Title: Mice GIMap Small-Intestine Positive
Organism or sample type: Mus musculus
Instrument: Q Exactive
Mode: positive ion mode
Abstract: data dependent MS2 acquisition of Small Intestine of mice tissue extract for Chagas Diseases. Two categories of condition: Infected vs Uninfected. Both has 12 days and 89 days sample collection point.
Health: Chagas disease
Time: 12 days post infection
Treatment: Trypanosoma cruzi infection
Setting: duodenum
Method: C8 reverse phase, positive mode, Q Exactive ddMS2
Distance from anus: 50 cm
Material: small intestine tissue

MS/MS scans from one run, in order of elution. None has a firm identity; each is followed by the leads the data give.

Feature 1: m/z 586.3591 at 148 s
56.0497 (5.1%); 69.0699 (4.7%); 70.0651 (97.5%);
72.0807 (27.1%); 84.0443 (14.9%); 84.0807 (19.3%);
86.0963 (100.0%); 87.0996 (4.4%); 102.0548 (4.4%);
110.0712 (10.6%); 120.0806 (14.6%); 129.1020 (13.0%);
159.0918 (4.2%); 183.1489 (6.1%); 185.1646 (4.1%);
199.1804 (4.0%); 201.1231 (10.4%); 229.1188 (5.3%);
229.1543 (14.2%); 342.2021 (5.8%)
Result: Ion C31H48N5O6+, likely [M+H]+ of C31H47N5O6; structure open.
Fragment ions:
- 342.2021 = C16H28N3O5+
- 229.1543 = C11H21N2O3+
- 229.1188 = C10H17N2O4+
- 201.1231 = C9H17N2O3+
- 199.1804 = C11H23N2O+
- 185.1646 = C10H21N2O+
- 183.1489 = C10H19N2O+
- 159.0918 = C10H11N2+
- 129.1020 = C6H13N2O+
- 120.0806 = C8H10N+
- 110.0712 = C5H8N3+
- 102.0548 = C4H8NO2+
- 86.0963 = C5H12N+
- 84.0807 = C5H10N+
- 84.0443 = C4H6NO+
- 72.0807 = C4H10N+
- 70.0651 = C4H8N+
- 69.0699 = C5H9+
- 56.0497 = C3H6N+

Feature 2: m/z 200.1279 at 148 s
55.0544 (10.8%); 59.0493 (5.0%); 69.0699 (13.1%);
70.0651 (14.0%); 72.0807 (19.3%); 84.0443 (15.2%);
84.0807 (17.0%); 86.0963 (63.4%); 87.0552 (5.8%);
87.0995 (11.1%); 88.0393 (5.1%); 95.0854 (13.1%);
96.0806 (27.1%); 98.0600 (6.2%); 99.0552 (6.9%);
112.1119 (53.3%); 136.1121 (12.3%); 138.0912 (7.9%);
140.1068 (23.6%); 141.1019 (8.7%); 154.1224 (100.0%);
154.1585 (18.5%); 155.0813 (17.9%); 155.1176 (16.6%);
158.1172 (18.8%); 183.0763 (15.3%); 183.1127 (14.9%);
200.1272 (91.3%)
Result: Ion C10H18NO3+, likely [M+H]+ of C10H17NO3; structure open. Class: Carboxylic acids and derivatives.
Structure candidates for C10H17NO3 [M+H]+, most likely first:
- 3-methyl-2-[[(Z)-4-oxopent-2-en-2-yl]amino]butanoic acid, CC(=O)C=C(C)NC(C(=O)O)C(C)C (0.45)
- other (0.55)
Fragment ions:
- 200.1272 = C10H18NO3+ precursor
- 158.1172 = C8H16NO2+ (loss of C2H2O)
- 154.1224 = C9H16NO+ (loss of CH2O2)
- 140.1068 = C8H14NO+ (loss of C2H4O2)
- 138.0912 = C8H12NO+ (loss of C2H6O2)
- 136.1121 = C9H14N+ (loss of CH2O2 + H2O)
- 112.1119 = C7H14N+ (loss of C3H4O3)
- 98.0600 = C5H8NO+
- 96.0806 = C6H10N+
- 95.0854 = C7H11+
- 88.0393 = C3H6NO2+
- 86.0963 = C5H12N+
- 84.0807 = C5H10N+
- 84.0443 = C4H6NO+
- 72.0807 = C4H10N+
- 70.0651 = C4H8N+
- 69.0699 = C5H9+
- 59.0493 = C3H7O+
- 55.0544 = C4H7+

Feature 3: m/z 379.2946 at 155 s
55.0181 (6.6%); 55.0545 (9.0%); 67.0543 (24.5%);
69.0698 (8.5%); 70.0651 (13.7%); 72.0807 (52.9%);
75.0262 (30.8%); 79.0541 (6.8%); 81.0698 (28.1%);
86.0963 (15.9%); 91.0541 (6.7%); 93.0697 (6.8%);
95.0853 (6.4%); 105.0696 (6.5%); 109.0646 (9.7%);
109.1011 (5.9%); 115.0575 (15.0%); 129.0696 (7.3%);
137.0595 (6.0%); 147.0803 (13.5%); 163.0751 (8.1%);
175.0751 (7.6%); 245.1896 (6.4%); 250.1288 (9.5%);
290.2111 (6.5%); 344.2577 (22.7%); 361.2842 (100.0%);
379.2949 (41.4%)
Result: Ion C22H39N2O3+, likely [M+H]+ of C22H38N2O3; structure open.
Fragment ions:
- 379.2949 = C22H39N2O3+ precursor
- 361.2842 = C22H37N2O2+ (loss of H2O)
- 344.2577 = C22H34NO2+ (loss of H2O + NH3)
- 290.2111 = C18H28NO2+ (loss of C4H11NO)
- 245.1896 = C17H25O+
- 175.0751 = C11H11O2+
- 163.0751 = C10H11O2+
- 147.0803 = C10H11O+
- 137.0595 = C8H9O2+
- 129.0696 = C10H9+
- 109.1011 = C8H13+
- 109.0646 = C7H9O+
- 105.0696 = C8H9+
- 95.0853 = C7H11+
- 93.0697 = C7H9+
- 91.0541 = C7H7+
- 86.0963 = C5H12N+
- 81.0698 = C6H9+
- 79.0541 = C6H7+
- 72.0807 = C4H10N+
- 70.0651 = C4H8N+
- 69.0698 = C5H9+
- 67.0543 = C5H7+
- 55.0545 = C4H7+
- 55.0181 = C3H3O+

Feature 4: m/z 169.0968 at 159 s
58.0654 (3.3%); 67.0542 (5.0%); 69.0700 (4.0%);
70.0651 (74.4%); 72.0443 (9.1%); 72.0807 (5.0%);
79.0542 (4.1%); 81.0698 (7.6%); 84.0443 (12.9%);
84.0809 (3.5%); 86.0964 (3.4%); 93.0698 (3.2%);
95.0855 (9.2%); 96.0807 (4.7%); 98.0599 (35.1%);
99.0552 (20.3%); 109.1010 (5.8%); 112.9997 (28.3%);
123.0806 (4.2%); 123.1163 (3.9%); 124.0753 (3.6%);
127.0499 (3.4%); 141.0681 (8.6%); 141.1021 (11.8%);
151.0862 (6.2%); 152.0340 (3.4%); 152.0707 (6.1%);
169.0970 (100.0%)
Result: Tentatively Cyclo(-Ala-Pro), CC1N=C(O)C2CCCN2C1=O (C8H12N2O2, [M+H]+).
Structure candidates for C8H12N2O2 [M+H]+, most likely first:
- Cyclo(-Ala-Pro), CC1N=C(O)C2CCCN2C1=O (0.63)
- 3-methyl-6-prop-2-enylpiperazine-2,5-dione, C=CCC1NC(=O)C(C)NC1=O (0.03)
- other (0.34)
Fragment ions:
- 169.0970 = C8H13N2O2+ precursor
- 152.0707 = C8H10NO2+ (loss of NH3)
- 151.0862 = C8H11N2O+ (loss of H2O)
- 141.1021 = C7H13N2O+ (loss of CO)
- 127.0499 = C5H7N2O2+ (loss of C3H6)
- 124.0753 = C7H10NO+ (loss of CH3NO)
- 99.0552 = C4H7N2O+ (loss of C4H6O)
- 98.0599 = C5H8NO+ (loss of C3H5NO)
- 96.0807 = C6H10N+ (loss of C2H3NO2)
- 95.0855 = C7H11+ (loss of CH2N2O2)
- 93.0698 = C7H9+ (loss of CH4N2O2)
- 86.0964 = C5H12N+ (loss of C3HNO2)
- 84.0809 = C5H10N+ (loss of C3H3NO2)
- 84.0443 = C4H6NO+ (loss of C4H7NO)
- 81.0698 = C6H9+ (loss of C2H4N2O2)
- 79.0542 = C6H7+ (loss of C2H6N2O2)
- 72.0807 = C4H10N+ (loss of C4H3NO2)
- 72.0443 = C3H6NO+ (loss of C5H7NO)
- 70.0651 = C4H8N+ (loss of C4H5NO2)
- 69.0700 = C5H9+
- 67.0542 = C5H7+
- 58.0654 = C3H8N+

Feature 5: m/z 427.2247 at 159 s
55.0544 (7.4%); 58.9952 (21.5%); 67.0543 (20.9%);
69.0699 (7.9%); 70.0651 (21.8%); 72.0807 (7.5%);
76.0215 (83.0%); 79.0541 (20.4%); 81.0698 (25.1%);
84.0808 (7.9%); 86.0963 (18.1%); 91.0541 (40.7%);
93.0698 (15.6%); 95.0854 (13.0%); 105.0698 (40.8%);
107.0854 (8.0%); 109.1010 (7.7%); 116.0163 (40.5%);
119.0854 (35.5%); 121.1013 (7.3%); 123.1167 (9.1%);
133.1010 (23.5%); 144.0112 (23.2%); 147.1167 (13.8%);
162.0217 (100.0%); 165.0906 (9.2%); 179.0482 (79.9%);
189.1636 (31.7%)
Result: Candidate ion formulas, none certain: C21H35N2O5S+ (100% of fragment height). Top candidate: [M+H]+ of C21H34N2O5S. If C21H35N2O5S+: assigned ions: 189.1636 C14H21+, 165.0906 C10H13O2+, 162.0217 C5H8NO3S+, 147.1167 C11H15+, 144.0112 C5H6NO2S+, 133.1010 C10H13+, 123.1167 C9H15+, 121.1013 C9H13+, 119.0854 C9H11+, 116.0163 C4H6NOS+, 109.1010 C8H13+, 107.0854 C8H11+, 105.0698 C8H9+, 95.0854 C7H11+, 93.0698 C7H9+, 91.0541 C7H7+, 86.0963 C5H12N+, 84.0808 C5H10N+, 81.0698 C6H9+, 79.0541 C6H7+, 76.0215 C2H6NS+, 72.0807 C4H10N+, 70.0651 C4H8N+, 69.0699 C5H9+, 67.0543 C5H7+, 58.9952 C2H3S+, 55.0544 C4H7+.

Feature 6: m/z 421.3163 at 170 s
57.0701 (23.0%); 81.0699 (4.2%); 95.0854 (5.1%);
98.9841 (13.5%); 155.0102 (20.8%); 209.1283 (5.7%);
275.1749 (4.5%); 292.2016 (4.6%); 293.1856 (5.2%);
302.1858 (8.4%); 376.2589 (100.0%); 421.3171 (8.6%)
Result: Candidate ion formulas, none certain: C23H41N4O3+ (80% of fragment height). Losses from the precursor: C2H7N to 376.2589. Small ions: 95.0854 C7H11+, 57.0701 C4H9+.

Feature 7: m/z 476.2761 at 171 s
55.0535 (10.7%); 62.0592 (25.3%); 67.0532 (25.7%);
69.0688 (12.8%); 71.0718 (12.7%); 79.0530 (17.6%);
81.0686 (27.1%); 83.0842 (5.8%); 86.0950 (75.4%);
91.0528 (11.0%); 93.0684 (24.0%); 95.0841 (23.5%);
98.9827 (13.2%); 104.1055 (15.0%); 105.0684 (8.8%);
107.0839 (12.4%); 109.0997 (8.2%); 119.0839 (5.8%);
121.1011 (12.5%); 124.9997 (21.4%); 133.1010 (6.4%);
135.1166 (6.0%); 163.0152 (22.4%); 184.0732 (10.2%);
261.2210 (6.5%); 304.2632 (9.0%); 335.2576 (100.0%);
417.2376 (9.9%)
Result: Ion formula C23H43NO7P+; adduct and structure open. This scan alone may not settle the call.

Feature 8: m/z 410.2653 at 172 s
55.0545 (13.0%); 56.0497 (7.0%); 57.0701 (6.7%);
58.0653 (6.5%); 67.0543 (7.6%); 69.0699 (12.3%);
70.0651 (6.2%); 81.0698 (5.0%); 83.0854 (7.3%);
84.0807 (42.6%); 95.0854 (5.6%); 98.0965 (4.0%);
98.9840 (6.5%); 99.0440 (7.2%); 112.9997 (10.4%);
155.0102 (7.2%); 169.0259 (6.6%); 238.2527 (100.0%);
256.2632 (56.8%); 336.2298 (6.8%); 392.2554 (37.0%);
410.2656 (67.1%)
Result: Likely the lipid LPE O-14:1 (C19H40NO6P, [M+H]+).
Fragment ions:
- 410.2656 = C19H41NO6P+ precursor
- 392.2554 = C19H39NO5P+ (loss of H2O)
- 336.2298 = C16H35NO4P+ (loss of C3H6O2)
- 256.2632 = C16H34NO+
- 238.2527 = C16H32N+
- 169.0259 = C4H10O5P+
- 155.0102 = C3H8O5P+
- 112.9997 = CH6O4P+
- 99.0440 = C5H7O2+
- 98.9840 = H4O4P+
- 98.0965 = C6H12N+
- 95.0854 = C7H11+
- 84.0807 = C5H10N+
- 83.0854 = C6H11+
- 81.0698 = C6H9+
- 70.0651 = C4H8N+
- 69.0699 = C5H9+
- 67.0543 = C5H7+
- 58.0653 = C3H8N+
- 57.0701 = C4H9+
- 56.0497 = C3H6N+
- 55.0545 = C4H7+

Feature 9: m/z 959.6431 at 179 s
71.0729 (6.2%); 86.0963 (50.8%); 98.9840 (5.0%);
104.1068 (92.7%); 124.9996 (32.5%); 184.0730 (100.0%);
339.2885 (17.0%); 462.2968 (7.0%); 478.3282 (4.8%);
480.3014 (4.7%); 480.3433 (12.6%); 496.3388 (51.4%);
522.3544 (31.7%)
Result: Small ions: 104.1068 C5H14NO+, 86.0963 C5H12N+.

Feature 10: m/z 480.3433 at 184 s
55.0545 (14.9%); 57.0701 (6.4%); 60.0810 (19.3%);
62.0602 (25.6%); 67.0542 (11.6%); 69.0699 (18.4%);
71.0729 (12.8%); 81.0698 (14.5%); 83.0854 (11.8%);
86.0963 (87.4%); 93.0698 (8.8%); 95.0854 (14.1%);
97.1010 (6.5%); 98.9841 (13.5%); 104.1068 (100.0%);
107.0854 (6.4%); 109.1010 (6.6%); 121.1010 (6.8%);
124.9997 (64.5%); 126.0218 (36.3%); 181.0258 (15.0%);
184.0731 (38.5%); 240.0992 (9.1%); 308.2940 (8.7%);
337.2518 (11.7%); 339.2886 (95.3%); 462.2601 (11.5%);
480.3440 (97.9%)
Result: Likely the lipid LPC O-16:1 (C24H50NO6P, [M+H]+).
Fragment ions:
- 480.3440 = C24H51NO6P+ precursor
- 339.2886 = C21H39O3+
- 308.2940 = C20H38NO+
- 240.0992 = C8H19NO5P+
- 184.0731 = C5H15NO4P+
- 181.0258 = C5H10O5P+
- 124.9997 = C2H6O4P+
- 121.1010 = C9H13+
- 109.1010 = C8H13+
- 107.0854 = C8H11+
- 104.1068 = C5H14NO+
- 98.9841 = H4O4P+
- 97.1010 = C7H13+
- 95.0854 = C7H11+
- 93.0698 = C7H9+
- 86.0963 = C5H12N+
- 83.0854 = C6H11+
- 81.0698 = C6H9+
- 69.0699 = C5H9+
- 67.0542 = C5H7+
- 62.0602 = C2H8NO+
- 60.0810 = C3H10N+
- 57.0701 = C4H9+
- 55.0545 = C4H7+

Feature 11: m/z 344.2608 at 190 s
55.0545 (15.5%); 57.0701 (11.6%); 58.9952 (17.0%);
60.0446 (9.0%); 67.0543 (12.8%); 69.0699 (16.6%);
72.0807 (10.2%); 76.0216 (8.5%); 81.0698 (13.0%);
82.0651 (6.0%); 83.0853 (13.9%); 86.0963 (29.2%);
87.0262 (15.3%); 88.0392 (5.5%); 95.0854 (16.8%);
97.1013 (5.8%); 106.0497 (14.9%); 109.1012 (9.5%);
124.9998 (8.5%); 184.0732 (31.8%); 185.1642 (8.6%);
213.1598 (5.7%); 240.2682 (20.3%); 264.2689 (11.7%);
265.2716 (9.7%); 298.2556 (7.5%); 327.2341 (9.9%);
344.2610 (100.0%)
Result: Losses from the precursor: NH3 to 327.2341, CH2O2 to 298.2556. Small ions: 109.1012 C8H13+, 106.0497 C3H8NO3+, 97.1013 C7H13+, 95.0854 C7H11+, 88.0392 C3H6NO2+, 86.0963 C5H12N+, 83.0853 C6H11+, 82.0651 C5H8N+, 81.0698 C6H9+, 72.0807 C4H10N+, 69.0699 C5H9+, 67.0543 C5H7+, 60.0446 C2H6NO+, 57.0701 C4H9+, 55.0545 C4H7+.

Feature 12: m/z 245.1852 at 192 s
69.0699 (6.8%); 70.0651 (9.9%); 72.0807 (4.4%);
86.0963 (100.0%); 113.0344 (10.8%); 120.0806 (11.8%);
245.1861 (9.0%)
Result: [M+H]+ of C12H24N2O3; probably H-Leu-Ile-OH, CCC(C)C(NC(=O)C(N)CC(C)C)C(=O)O or a near isomer. Class: Carboxylic acids and derivatives.
Structure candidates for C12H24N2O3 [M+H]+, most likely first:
- H-Leu-Ile-OH, CCC(C)C(NC(=O)C(N)CC(C)C)C(=O)O (0.10)
- Leucylleucine, CC(C)CC(N)C(=O)NC(CC(C)C)C(=O)O (0.05)
- H-Ile-Leu-OH, CCC(C)C(N)C(=O)NC(CC(C)C)C(=O)O (0.05)
- Isoleucylisoleucine, CCC(C)C(N)C(=O)NC(C(=O)O)C(C)CC (0.04)
- other (0.76)
Fragment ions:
- 245.1861 = C12H25N2O3+ precursor
- 120.0806 = C8H10N+
- 113.0344 = C4H5N2O2+
- 86.0963 = C5H12N+
- 72.0807 = C4H10N+
- 70.0651 = C4H8N+
- 69.0699 = C5H9+

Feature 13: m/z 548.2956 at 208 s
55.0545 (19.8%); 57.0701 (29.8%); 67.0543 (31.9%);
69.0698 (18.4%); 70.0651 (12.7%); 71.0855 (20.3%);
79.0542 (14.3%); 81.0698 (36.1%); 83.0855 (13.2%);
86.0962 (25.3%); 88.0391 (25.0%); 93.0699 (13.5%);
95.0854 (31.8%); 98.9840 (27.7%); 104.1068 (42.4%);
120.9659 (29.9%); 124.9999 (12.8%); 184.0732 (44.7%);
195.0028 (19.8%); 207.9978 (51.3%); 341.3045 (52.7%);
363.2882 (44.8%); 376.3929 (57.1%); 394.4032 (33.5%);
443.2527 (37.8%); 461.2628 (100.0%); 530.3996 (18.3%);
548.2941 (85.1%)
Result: Likely the lipid LPS 18:0 (C24H48NO9P, [M+Na]+).
Fragment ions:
- 548.2941 = C24H48NNaO9P+ precursor
- 461.2628 = C21H43NaO7P+ (loss of C3H5NO2)
- 443.2527 = C21H41NaO6P+
- 363.2882 = C23H39O3+
- 341.3045 = C21H41O3+
- 207.9978 = C3H8NNaO6P+
- 195.0028 = C3H9NaO6P+
- 104.1068 = C5H14NO+
- 95.0854 = C7H11+
- 93.0699 = C7H9+
- 88.0391 = C3H6NO2+
- 86.0962 = C5H12N+
- 83.0855 = C6H11+
- 81.0698 = C6H9+
- 79.0542 = C6H7+
- 71.0855 = C5H11+
- 70.0651 = C4H8N+
- 69.0698 = C5H9+
- 67.0543 = C5H7+
- 57.0701 = C4H9+
- 55.0545 = C4H7+

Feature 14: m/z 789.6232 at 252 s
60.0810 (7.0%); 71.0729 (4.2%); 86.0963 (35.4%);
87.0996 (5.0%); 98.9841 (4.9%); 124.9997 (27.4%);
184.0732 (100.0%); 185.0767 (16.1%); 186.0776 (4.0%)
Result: Small ions: 86.0963 C5H12N+, 60.0810 C3H10N+.

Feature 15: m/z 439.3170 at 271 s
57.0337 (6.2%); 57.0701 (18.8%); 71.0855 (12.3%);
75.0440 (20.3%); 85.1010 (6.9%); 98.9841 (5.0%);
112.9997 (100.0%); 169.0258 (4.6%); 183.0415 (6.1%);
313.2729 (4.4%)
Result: Tentatively mLPA(O-18:0), CCCCCCCCCCCCCCCCCCOCC(O)COP(=O)(O)OC or a related isomer (C22H47O6P, [M+H]+). Class: Glycerophospholipids.
Structure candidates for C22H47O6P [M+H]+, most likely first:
- mLPA(O-18:0), CCCCCCCCCCCCCCCCCCOCC(O)COP(=O)(O)OC (0.69)
- other (0.31)
Fragment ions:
- 313.2729 = C19H37O3+
- 183.0415 = C5H12O5P+
- 169.0258 = C4H10O5P+
- 112.9997 = CH6O4P+
- 98.9841 = H4O4P+
- 85.1010 = C6H13+
- 75.0440 = C3H7O2+
- 71.0855 = C5H11+
- 57.0701 = C4H9+
- 57.0337 = C3H5O+

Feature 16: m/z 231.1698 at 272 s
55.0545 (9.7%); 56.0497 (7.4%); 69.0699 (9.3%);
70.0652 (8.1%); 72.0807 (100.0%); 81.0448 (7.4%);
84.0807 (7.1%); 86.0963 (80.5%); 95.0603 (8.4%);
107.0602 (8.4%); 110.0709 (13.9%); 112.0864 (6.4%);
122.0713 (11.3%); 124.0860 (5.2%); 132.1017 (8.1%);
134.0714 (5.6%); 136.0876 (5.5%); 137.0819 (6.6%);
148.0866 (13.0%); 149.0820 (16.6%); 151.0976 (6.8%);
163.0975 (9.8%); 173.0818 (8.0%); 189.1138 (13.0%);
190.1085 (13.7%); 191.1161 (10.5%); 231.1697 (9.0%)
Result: Ion C11H23N2O3+, likely [M+H]+ of C11H22N2O3; structure open. Class: Carboxylic acids and derivatives.
Structure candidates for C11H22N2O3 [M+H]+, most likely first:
- Valylleucine, CC(C)CC(NC(=O)C(N)C(C)C)C(=O)O (0.15)
- ValylIsoleucine, CCC(C)C(NC(=O)C(N)C(C)C)C(=O)O (0.04)
- Leucylvaline, CC(C)CC(N)C(=O)NC(C(=O)O)C(C)C (0.04)
- other (0.77)
Fragment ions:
- 231.1697 = C11H23N2O3+ precursor
- 132.1017 = C6H14NO2+ (loss of C5H9NO)
- 107.0602 = C6H7N2+
- 95.0603 = C5H7N2+
- 86.0963 = C5H12N+
- 84.0807 = C5H10N+
- 81.0448 = C4H5N2+
- 72.0807 = C4H10N+
- 70.0652 = C4H8N+
- 69.0699 = C5H9+
- 56.0497 = C3H6N+
- 55.0545 = C4H7+

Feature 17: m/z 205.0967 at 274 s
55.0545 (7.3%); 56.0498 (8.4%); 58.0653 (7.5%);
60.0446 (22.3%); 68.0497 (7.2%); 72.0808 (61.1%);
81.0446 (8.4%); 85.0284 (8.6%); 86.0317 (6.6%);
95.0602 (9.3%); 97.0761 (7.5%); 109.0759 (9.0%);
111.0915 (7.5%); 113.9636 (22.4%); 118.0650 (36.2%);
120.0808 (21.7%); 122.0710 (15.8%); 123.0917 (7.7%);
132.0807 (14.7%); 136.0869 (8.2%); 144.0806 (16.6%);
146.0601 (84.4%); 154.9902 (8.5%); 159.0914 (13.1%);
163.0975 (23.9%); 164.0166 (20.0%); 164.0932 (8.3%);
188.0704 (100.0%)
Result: Tentatively Tryptophan, NC(Cc1c[nH]c2ccccc12)C(=O)O (C11H12N2O2, [M+H]+). Class: Indoles and derivatives.
Structure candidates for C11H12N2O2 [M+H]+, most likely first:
- Tryptophan, NC(Cc1c[nH]c2ccccc12)C(=O)O (0.65)
- 2-(1H-indol-3-ylmethylamino)acetic acid, O=C(O)CNCc1c[nH]c2ccccc12 (0.04)
- other (0.31)
Fragment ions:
- 188.0704 = C11H10NO2+ (loss of NH3)
- 159.0914 = C10H11N2+ (loss of CH2O2)
- 146.0601 = C9H8NO+ (loss of C2H5NO)
- 144.0806 = C10H10N+ (loss of CH3NO2)
- 132.0807 = C9H10N+ (loss of C2H3NO2)
- 123.0917 = C7H11N2+ (loss of C4H2O2)
- 120.0808 = C8H10N+ (loss of C3H3NO2)
- 118.0650 = C8H8N+ (loss of C3H5NO2)
- 109.0759 = C6H9N2+ (loss of C5H4O2)
- 97.0761 = C5H9N2+
- 95.0602 = C5H7N2+
- 85.0284 = C4H5O2+
- 81.0446 = C4H5N2+
- 68.0497 = C4H6N+
- 60.0446 = C2H6NO+
- 58.0653 = C3H8N+
- 56.0498 = C3H6N+
- 55.0545 = C4H7+

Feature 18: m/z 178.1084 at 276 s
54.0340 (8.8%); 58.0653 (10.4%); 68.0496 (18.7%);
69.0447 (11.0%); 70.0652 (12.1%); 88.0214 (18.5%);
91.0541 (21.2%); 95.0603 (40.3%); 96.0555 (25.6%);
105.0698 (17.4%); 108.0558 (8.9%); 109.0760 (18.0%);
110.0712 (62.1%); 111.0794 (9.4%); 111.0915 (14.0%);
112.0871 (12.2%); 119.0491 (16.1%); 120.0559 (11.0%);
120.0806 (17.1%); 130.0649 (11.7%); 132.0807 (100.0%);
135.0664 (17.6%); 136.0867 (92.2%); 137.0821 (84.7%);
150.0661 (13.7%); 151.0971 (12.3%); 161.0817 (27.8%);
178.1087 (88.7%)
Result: Ion formula C8H12N5+; adduct and structure open.
Fragment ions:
- 178.1087 = C8H12N5+ precursor
- 161.0817 = C8H9N4+ (loss of NH3)
- 151.0971 = C7H11N4+ (loss of HCN)
- 137.0821 = C6H9N4+ (loss of C2H3N)
- 136.0867 = C7H10N3+ (loss of CH2N2)
- 135.0664 = C6H7N4+ (loss of C2H5N)
- 120.0559 = C6H6N3+ (loss of C2H6N2)
- 112.0871 = C5H10N3+ (loss of C3H2N2)
- 111.0915 = C6H11N2+ (loss of C2HN3)
- 110.0712 = C5H8N3+ (loss of C3H4N2)
- 109.0760 = C6H9N2+ (loss of C2H3N3)
- 108.0558 = C5H6N3+ (loss of C3H6N2)
- 96.0555 = C4H6N3+ (loss of C4H6N2)
- 95.0603 = C5H7N2+ (loss of C3H5N3)
- 70.0652 = C4H8N+
- 69.0447 = C3H5N2+
- 68.0496 = C4H6N+
- 58.0653 = C3H8N+
- 54.0340 = C3H4N+

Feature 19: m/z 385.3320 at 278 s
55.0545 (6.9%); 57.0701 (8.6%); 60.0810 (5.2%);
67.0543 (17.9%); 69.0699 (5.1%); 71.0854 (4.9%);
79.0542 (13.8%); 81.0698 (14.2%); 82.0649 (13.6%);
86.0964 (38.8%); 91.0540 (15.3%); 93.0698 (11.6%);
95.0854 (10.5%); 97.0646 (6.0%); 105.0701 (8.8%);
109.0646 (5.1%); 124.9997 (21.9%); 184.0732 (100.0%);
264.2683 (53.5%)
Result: Small ions: 109.0646 C7H9O+, 105.0701 C8H9+, 97.0646 C6H9O+, 95.0854 C7H11+, 93.0698 C7H9+, 91.0540 C7H7+, 86.0964 C5H12N+, 82.0649 C5H8N+, 81.0698 C6H9+, 79.0542 C6H7+, 69.0699 C5H9+, 67.0543 C5H7+, 60.0810 C3H10N+, 57.0701 C4H9+, 55.0545 C4H7+.
